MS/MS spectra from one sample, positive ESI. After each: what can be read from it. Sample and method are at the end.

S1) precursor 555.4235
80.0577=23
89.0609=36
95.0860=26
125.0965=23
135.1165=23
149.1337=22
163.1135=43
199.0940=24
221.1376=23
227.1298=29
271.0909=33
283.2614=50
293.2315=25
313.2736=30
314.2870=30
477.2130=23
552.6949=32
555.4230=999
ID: Ion formula C30H60NaO7+; adduct and structure open. This ion alone may not settle the call. Eluted at 479 s.

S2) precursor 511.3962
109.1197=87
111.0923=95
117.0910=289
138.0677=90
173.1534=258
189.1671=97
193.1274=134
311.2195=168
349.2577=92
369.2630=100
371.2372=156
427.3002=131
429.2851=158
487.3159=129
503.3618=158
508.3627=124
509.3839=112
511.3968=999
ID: Tentative composition C28H56NaO6+. This ion alone may not settle the call. Eluted at 481 s.

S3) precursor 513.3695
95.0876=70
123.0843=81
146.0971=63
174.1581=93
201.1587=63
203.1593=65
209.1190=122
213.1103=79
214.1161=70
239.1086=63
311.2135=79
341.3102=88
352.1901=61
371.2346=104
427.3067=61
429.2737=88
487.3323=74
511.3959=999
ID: Fragments with one fitting formula: 146.0971 C10H12N+. Eluted at 483 s.

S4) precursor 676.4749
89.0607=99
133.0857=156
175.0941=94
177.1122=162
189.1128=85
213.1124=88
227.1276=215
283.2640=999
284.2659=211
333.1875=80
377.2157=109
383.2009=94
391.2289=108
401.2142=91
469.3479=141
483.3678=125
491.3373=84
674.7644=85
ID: Fragments with one fitting formula: 89.0607 C4H9O2+. Eluted at 485 s.

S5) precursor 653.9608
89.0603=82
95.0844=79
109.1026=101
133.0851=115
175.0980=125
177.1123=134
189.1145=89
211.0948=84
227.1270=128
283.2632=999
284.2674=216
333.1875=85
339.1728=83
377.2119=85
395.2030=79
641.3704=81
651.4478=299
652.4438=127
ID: Fragments with one fitting formula: 89.0603 C4H9O2+. Eluted at 486 s.

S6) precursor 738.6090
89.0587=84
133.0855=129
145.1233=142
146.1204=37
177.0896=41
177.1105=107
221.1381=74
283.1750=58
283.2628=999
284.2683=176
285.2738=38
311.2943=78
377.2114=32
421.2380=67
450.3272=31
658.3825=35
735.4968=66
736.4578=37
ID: Peaks explained: 283.1750 C12H27O7+, 145.1233 C8H17O2+. Tentative composition C40H84NO10+. (p = 0.55). Eluted at 487 s.

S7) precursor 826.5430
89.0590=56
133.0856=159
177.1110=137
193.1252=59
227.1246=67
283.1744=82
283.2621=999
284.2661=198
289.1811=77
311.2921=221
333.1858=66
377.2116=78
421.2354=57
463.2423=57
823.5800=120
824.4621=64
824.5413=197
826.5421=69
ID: A weak lead: PI 32:1, C41H77O13P, [M+NH4]+. This scan alone may not settle the call. (p = 0.65). Eluted at 495 s.

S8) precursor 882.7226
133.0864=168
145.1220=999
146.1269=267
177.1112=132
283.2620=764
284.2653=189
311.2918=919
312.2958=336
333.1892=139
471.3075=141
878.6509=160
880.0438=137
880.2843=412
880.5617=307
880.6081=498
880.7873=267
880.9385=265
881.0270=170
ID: Fragments with one fitting formula: 133.0864 C6H13O3+. Possible markers: 133.0864 (polyethylene glycol unit). Eluted at 533 s.

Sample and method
Organism: Homo sapiens
Instrument: maXis
Study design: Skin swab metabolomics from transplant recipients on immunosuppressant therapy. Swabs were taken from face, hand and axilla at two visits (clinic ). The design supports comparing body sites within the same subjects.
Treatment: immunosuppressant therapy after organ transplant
Clinical group: transplant recipients, chronic illness
Side: Left
Time: lab visit
Material: hand skin swab
Extract: methanol 100%
Method: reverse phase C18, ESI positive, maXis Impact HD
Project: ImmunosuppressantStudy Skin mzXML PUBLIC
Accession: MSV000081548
